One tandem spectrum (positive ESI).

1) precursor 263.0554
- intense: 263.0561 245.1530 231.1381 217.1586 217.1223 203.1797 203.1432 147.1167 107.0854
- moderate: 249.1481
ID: Tentative composition C13H12ClN2O2+. The call may need more than this one scan. Eluted at 1065 s.

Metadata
Acquired on: Q Exactive HF
Setting: river, Luxembourg monitoring
Method: LC-HRMS Q Exactive HF, positive mode
Material: river surface water
Extract: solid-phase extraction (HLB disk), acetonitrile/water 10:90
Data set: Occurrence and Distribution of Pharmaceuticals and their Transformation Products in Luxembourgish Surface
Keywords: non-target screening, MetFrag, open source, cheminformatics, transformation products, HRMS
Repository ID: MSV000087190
